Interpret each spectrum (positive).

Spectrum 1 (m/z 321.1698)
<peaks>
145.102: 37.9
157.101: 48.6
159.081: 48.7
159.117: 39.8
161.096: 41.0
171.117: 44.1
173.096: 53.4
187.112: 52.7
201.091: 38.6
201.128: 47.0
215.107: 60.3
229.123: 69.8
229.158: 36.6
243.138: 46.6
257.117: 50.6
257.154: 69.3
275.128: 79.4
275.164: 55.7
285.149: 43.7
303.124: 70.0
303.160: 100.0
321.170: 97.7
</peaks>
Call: Likely formula C18H24O5 ([M+H]+, ion C18H25O5+). (p = 0.88). tR 0.2 min.
Peak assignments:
- 145.102 = C11H13+
- 157.101 = C12H13+
- 159.081 = C11H11O+
- 159.117 = C12H15+
- 161.096 = C11H13O+
- 171.117 = C13H15+
- 173.096 = C12H13O+
- 187.112 = C13H15O+
- 201.091 = C13H13O2+
- 201.128 = C14H17O+
- 215.107 = C14H15O2+
- 229.123 = C15H17O2+ loss of C3H8O3
- 243.138 = C16H19O2+ loss of C2H6O3
- 257.117 = C16H17O3+ loss of C2H8O2
- 257.154 = C17H21O2+ loss of CH2O2 + H2O
- 275.128 = C16H19O4+ loss of C2H6O
- 275.164 = C17H23O3+ loss of CH2O2
- 285.149 = C18H21O3+ loss of 2 H2O
- 303.160 = C18H23O4+ loss of H2O
- 321.170 = precursor

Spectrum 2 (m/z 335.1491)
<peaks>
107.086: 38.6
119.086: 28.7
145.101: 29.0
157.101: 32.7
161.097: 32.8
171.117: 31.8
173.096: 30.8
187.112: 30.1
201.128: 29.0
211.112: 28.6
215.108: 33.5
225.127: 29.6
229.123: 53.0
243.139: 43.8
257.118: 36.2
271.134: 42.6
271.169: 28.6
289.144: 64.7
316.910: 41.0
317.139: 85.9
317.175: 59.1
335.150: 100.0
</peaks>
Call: Likely formula C18H22O6 ([M+H]+, ion C18H23O6+). (p = 0.74). tR 0.2 min.
Peak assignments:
- 107.086 = C8H11+
- 119.086 = C9H11+
- 145.101 = C11H13+
- 157.101 = C12H13+
- 161.097 = C11H13O+
- 171.117 = C13H15+
- 173.096 = C12H13O+
- 187.112 = C13H15O+
- 201.128 = C14H17O+
- 211.112 = C15H15O+
- 215.108 = C14H15O2+
- 225.127 = C16H17O+
- 229.123 = C15H17O2+
- 243.139 = C16H19O2+ loss of C2H4O4
- 257.118 = C16H17O3+ loss of C2H6O3
- 271.134 = C17H19O3+ loss of CH2O2 + H2O
- 289.144 = C17H21O4+ loss of CH2O2
- 317.139 = C18H21O5+ loss of H2O
- 335.150 = precursor

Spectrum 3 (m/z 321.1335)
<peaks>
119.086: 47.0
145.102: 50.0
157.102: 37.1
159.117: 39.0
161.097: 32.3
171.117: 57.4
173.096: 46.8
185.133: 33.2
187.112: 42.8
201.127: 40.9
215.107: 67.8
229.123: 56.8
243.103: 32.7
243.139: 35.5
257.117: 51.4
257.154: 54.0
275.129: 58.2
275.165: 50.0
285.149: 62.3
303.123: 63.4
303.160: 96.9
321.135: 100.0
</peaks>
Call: Likely formula C17H20O6 ([M+H]+, ion C17H21O6+). (p = 0.87). tR 0.2 min.
Peak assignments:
- 119.086 = C9H11+
- 145.102 = C11H13+
- 157.102 = C12H13+
- 159.117 = C12H15+
- 161.097 = C11H13O+
- 171.117 = C13H15+
- 173.096 = C12H13O+
- 185.133 = C14H17+
- 187.112 = C13H15O+
- 201.127 = C14H17O+
- 215.107 = C14H15O2+
- 229.123 = C15H17O2+ loss of C2H4O4
- 243.103 = C15H15O3+ loss of C2H6O3
- 243.139 = C16H19O2+ loss of CH2O4
- 257.117 = C16H17O3+ loss of CH2O2 + H2O
- 275.129 = C16H19O4+ loss of CH2O2
- 303.123 = C17H19O5+ loss of H2O
- 321.135 = precursor

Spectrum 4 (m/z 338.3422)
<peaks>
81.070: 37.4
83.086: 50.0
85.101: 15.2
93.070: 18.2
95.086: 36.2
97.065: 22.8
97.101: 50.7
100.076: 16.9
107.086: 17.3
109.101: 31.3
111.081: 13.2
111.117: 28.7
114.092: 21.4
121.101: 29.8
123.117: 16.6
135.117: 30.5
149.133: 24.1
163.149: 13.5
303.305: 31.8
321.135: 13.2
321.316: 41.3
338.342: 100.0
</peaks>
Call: Likely formula C22H43NO ([M+H]+, ion C22H44NO+). Class: Fatty Acyls. (p = 0.96). tR 0.5 min.
Peak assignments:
- 81.070 = C6H9+
- 83.086 = C6H11+
- 85.101 = C6H13+
- 93.070 = C7H9+
- 95.086 = C7H11+
- 97.065 = C6H9O+
- 97.101 = C7H13+
- 100.076 = C5H10NO+
- 107.086 = C8H11+
- 109.101 = C8H13+
- 111.081 = C7H11O+
- 111.117 = C8H15+
- 114.092 = C6H12NO+
- 121.101 = C9H13+
- 123.117 = C9H15+
- 135.117 = C10H15+
- 149.133 = C11H17+
- 163.149 = C12H19+
- 303.305 = C22H39+ loss of H2O + NH3
- 321.316 = C22H41O+ loss of NH3
- 338.342 = precursor

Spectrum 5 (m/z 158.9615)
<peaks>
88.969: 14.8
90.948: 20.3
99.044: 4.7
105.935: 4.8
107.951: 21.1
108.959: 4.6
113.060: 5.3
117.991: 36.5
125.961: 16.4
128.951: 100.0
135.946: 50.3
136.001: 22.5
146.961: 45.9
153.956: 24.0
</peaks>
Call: Reads as inorganic or metal-containing ion. (p = 0.80). tR 0.5 min.

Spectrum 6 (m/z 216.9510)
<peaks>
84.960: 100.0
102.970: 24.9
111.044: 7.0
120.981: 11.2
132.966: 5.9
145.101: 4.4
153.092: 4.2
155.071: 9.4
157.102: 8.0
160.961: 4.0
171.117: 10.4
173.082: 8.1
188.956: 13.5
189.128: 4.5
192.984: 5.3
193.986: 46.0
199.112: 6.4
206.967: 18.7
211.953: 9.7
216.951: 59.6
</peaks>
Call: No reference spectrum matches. No confident formula. Precursor loses CO to 188.956. tR 0.5 min.

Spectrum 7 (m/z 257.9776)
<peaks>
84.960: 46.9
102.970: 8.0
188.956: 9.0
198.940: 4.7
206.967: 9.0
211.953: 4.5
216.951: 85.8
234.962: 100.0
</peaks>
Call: Reads as inorganic or metal-containing ion. (p = 0.80). tR 0.6 min.

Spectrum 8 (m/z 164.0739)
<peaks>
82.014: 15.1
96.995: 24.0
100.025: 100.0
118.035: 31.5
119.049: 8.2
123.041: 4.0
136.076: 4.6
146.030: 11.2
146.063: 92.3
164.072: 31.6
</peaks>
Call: Tentative composition C6H14NO2S+. Another ion of the same compound would help confirm this. Some main peaks are unassigned, so the spectrum may be mixed. tR 0.6 min.

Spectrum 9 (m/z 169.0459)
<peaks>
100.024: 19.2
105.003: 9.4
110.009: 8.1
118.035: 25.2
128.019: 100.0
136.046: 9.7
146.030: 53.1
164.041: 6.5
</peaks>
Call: Probably not a sample metabolite as such: magnesium adduct ion, MgC5H9N2O3+. (p = 0.93). tR 0.6 min.

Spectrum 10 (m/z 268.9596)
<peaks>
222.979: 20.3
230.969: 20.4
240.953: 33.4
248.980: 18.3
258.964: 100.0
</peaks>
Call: Reads as inorganic or metal-containing ion. (p = 0.80). tR 0.6 min.

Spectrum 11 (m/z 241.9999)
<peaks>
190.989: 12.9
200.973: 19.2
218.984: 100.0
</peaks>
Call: Reads as inorganic or metal-containing ion. (p = 0.80). tR 0.6 min.

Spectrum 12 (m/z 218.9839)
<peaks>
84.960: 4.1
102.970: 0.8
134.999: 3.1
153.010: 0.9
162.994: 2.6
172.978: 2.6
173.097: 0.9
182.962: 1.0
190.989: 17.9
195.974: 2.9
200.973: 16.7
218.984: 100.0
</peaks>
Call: Probably not a sample metabolite as such: calcium adduct ion, CaC8H5NO4+. (p = 0.67). tR 0.6 min.

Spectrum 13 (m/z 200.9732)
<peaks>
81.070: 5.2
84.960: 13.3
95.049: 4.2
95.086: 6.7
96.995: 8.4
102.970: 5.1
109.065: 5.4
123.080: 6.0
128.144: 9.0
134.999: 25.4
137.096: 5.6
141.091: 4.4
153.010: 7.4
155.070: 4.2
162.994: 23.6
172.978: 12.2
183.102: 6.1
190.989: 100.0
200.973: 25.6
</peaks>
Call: Probably not a sample metabolite as such: calcium adduct ion, CaC8H3NO3+. (p = 0.93). tR 0.6 min.

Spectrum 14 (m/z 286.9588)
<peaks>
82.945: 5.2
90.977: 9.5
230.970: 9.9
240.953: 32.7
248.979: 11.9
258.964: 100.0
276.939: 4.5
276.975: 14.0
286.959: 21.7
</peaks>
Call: Reads as inorganic or metal-containing ion. (p = 0.80). tR 0.6 min.

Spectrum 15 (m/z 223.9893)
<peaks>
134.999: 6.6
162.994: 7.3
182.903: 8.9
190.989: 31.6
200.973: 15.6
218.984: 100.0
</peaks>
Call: Reads as metal adduct ion. (p = 0.58). tR 0.6 min.

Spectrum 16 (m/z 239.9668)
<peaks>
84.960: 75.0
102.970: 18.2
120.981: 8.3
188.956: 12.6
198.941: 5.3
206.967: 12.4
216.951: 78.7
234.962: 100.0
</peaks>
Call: Reads as inorganic or metal-containing ion. (p = 0.80). tR 0.6 min.

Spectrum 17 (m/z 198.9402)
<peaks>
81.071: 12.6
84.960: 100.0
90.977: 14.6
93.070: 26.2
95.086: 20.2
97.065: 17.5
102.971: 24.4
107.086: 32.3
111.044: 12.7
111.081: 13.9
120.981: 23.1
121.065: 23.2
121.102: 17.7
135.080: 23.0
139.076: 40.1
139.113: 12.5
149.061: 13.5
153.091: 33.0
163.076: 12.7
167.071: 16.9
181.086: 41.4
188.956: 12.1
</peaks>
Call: Reads as inorganic or metal-containing ion. This scan alone may not settle the call. (p = 0.78). tR 0.6 min.

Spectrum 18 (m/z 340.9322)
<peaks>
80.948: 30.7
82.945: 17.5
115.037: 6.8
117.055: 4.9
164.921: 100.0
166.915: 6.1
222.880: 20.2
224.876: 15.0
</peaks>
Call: Reads as inorganic or metal-containing ion. (p = 0.80). tR 0.6 min.

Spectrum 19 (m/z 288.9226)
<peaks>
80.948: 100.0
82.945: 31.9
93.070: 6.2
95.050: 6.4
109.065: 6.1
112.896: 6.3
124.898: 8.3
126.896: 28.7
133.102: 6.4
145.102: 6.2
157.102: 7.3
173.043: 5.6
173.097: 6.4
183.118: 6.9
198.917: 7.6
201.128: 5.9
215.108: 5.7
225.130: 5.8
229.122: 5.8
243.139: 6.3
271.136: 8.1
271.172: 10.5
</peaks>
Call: Reads as inorganic or metal-containing ion. This scan alone may not settle the call. (p = 0.78). tR 0.6 min.

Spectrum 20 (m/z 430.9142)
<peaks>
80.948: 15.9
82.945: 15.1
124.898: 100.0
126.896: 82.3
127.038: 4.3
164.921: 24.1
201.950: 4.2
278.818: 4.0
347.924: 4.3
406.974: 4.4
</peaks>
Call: Reads as inorganic or metal-containing ion. (p = 0.80). tR 0.6 min.

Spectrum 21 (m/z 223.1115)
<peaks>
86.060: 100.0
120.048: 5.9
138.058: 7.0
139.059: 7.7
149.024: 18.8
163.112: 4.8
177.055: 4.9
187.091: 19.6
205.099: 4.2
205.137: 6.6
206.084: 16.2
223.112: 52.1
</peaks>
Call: Likely formula C8H18N2O3S ([M+H]+, ion C8H19N2O3S+). (p = 0.78). tR 0.6 min.
Peak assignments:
- 86.060 = C4H8NO+
- 120.048 = C4H10NOS+
- 138.058 = C4H12NO2S+ loss of C4H7NO
- 187.091 = C8H15N2OS+ loss of 2 H2O
- 206.084 = C8H16NO3S+ loss of NH3
- 223.112 = precursor

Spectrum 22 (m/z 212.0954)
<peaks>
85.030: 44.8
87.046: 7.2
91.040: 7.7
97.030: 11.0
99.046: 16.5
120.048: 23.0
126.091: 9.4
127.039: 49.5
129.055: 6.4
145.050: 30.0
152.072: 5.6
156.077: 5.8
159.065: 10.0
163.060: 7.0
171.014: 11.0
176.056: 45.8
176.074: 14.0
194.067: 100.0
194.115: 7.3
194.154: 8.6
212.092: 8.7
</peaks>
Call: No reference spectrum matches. No confident formula. Precursor loses 2 H2O to 176.074. tR 0.6 min.

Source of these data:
Source given for the study: environmental samples
Mass spectrometer: Q Exactive
Study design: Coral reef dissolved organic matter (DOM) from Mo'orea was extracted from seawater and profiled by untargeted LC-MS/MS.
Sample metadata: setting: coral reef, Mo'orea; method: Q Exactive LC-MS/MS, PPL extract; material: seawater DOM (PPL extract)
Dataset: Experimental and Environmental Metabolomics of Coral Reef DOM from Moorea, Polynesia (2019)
